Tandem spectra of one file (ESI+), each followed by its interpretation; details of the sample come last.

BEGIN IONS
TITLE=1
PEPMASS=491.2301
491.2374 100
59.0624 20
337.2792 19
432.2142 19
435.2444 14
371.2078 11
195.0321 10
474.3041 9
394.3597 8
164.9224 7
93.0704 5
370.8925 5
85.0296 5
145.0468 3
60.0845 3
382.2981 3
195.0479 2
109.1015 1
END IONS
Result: Fragments with one fitting formula: 109.1015 C8H13+, 93.0704 C7H9+, 85.0296 C4H5O2+. Elutes at 1.1 min.

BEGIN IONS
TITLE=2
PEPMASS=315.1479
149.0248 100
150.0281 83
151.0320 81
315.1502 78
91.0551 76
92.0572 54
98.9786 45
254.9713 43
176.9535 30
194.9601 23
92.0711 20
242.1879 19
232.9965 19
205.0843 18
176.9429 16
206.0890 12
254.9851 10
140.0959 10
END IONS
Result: Fragments with one fitting formula: 92.0711 C3H10NO2+, 91.0551 C7H7+. Commonly read as 91.0551 (benzyl or tropylium), though other structures fit. Elutes at 1.1 min.

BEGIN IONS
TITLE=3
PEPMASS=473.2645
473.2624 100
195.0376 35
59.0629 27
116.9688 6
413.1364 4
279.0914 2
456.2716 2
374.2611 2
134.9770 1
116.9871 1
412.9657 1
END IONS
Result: Best ion formula, uncertain: C22H43NaO7P+. This ion alone may not settle the call. Elutes at 1.1 min.

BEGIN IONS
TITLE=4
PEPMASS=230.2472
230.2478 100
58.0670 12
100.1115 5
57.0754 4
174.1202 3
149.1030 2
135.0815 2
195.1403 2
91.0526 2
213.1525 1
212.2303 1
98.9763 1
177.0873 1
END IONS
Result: C14H32NO+; most likely C14H31NO as [M+H]+. No structure assigned. Elutes at 1.6 min.

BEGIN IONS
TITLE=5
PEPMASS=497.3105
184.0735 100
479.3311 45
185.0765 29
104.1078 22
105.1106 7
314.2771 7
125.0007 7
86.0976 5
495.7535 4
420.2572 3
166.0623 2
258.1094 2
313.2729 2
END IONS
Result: Fragments with one fitting formula: 104.1078 C5H14NO+, 86.0976 C5H12N+. Commonly read as 104.1078 (choline), though other structures fit. Elutes at 1.7 min.

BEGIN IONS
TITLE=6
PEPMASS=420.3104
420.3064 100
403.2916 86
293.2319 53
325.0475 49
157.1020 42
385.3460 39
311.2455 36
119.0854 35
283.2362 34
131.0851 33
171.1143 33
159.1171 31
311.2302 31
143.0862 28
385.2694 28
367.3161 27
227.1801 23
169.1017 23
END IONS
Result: Fragments with one fitting formula: 169.1017 C13H13+, 159.1171 C12H15+, 157.1020 C12H13+, 143.0862 C11H11+, 119.0854 C9H11+. Elutes at 2.1 min.

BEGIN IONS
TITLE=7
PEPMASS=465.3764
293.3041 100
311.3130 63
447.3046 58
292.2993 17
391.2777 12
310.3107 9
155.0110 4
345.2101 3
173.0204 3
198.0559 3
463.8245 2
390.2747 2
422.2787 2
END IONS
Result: Best ion formula, uncertain: C25H53O7+. This ion alone may not settle the call. Elutes at 2.2 min.

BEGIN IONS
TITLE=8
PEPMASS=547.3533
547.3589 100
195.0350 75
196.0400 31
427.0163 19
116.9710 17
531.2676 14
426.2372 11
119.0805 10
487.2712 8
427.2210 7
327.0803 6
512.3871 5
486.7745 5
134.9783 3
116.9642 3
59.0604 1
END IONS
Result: Best ion formula, uncertain: C26H54NNaO7P+. The selected precursor is its M+1 isotope peak. Elutes at 2.2 min.

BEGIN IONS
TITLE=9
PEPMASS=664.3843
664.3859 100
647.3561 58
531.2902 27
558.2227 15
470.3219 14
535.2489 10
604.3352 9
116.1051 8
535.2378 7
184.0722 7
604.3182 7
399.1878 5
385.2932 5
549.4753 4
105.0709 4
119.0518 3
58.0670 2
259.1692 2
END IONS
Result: Fragments with one fitting formula: 105.0709 C8H9+. Elutes at 2.2 min.

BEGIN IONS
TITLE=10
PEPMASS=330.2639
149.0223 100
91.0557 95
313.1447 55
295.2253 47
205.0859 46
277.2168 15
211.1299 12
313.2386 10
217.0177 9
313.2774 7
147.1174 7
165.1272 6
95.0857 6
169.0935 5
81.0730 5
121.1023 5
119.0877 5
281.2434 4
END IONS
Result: Losses from the precursor: NH3 to 313.2386. Fragments with one fitting formula: 95.0857 C7H11+. Elutes at 2.6 min.

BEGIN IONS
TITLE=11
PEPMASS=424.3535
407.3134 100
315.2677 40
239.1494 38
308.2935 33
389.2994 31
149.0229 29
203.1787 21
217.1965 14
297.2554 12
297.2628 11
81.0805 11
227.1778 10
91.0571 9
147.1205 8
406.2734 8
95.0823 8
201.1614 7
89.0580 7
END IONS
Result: Unknown. Elutes at 3.0 min.

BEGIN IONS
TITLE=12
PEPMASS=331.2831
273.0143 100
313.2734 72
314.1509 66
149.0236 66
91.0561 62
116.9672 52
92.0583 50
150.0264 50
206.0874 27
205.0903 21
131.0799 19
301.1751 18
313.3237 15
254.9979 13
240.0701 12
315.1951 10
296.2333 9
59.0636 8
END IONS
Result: Composition C19H39O4+; not identified further. Much of the strong signal is not assigned to this ion. Elutes at 3.1 min.

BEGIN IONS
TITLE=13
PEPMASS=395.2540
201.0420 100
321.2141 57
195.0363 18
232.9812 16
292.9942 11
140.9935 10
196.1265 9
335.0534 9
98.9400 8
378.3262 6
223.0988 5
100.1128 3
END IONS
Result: Composition C21H40KO4+; not identified further. This ion alone may not settle the call. Elutes at 3.2 min.

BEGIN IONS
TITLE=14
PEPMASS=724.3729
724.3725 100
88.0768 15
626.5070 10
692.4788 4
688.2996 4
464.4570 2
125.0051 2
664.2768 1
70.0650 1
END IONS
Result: Fragments with one fitting formula: 88.0768 C4H10NO+, 70.0650 C4H8N+. Elutes at 3.5 min.

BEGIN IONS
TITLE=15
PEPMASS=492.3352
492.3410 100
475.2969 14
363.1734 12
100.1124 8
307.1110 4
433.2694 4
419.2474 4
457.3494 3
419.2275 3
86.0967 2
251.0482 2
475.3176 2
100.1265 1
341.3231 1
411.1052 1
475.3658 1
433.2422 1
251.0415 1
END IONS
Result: Fragments with one fitting formula: 100.1124 C6H14N+, 86.0967 C5H12N+. Commonly read as 86.0967 (leucine or isoleucine immonium), though other structures fit. Elutes at 3.6 min.

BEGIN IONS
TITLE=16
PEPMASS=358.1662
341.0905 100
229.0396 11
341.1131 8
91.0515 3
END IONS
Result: Best ion formula, uncertain: C18H21FN5O2+. Much of the strong signal is not assigned to this ion. Elutes at 3.7 min.

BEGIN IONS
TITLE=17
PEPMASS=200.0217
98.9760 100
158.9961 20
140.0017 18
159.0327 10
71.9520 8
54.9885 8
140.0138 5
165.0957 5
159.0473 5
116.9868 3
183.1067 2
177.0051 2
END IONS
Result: Reads as calcium adduct ion (CaC6H10NO4+). Confidence 0.80. Elutes at 4.2 min.

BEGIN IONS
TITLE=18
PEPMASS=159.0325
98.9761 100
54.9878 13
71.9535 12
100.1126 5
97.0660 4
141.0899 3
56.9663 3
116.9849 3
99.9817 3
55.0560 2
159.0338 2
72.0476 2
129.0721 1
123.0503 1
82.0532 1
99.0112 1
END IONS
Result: Likely inorganic or metal-containing ion. Confidence 0.80. Elutes at 4.4 min.

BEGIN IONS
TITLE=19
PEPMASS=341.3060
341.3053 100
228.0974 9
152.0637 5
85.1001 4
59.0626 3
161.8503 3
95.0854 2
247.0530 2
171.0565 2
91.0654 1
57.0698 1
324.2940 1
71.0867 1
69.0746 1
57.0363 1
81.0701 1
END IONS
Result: Fragments with one fitting formula: 95.0854 C7H11+, 81.0701 C6H9+, 71.0867 C5H11+, 57.0698 C4H9+. Elutes at 4.5 min.

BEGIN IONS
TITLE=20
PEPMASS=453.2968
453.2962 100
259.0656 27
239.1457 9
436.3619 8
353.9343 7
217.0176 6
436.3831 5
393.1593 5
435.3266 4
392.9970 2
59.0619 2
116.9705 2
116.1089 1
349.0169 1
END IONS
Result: Best ion formula, uncertain: C24H46KO5+. This ion alone may not settle the call. Elutes at 4.5 min.

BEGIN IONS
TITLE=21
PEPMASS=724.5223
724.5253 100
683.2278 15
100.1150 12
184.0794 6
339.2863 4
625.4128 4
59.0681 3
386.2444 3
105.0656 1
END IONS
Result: Best ion formula, uncertain: C41H75NO7P+. Elutes at 5.1 min.

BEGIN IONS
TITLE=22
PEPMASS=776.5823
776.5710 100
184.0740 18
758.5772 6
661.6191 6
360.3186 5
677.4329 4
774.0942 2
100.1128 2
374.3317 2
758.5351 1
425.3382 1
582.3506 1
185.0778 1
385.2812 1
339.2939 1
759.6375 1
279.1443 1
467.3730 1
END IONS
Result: Losses from the precursor: H2O to 758.5772. Fragments with one fitting formula: 100.1128 C6H14N+. Elutes at 5.1 min.

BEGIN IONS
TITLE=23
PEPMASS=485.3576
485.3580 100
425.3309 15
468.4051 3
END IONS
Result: Best ion formula, uncertain: C29H50NaO4+. This ion alone may not settle the call. Elutes at 5.1 min.

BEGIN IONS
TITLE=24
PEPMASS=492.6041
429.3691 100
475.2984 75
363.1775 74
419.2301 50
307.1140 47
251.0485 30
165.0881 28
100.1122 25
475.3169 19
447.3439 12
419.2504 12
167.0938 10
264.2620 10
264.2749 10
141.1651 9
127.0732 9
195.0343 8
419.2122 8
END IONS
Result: Fragments with one fitting formula: 141.1651 C10H21+, 100.1122 C6H14N+. Elutes at 5.5 min.

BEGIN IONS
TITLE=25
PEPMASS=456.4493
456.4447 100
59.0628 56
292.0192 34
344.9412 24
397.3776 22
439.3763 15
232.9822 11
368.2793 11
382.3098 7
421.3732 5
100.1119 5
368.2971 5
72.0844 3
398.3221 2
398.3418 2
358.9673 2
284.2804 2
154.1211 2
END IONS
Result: Losses from the precursor: C3H9N to 397.3776. Fragments with one fitting formula: 100.1119 C6H14N+. Elutes at 5.6 min.

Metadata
Species: Mus musculus
Sample: method: QTOF positive mode; material: sciatic nerve; time: 36 weeks of age; treatment: high-fat diet (54% kcal lard); strain: BL6 (C57BL/6J); genotype: db/+ heterozygote
Study: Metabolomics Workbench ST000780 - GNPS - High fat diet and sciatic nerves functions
Keywords: Metabolomics Workbench, ST000780, MS analysis
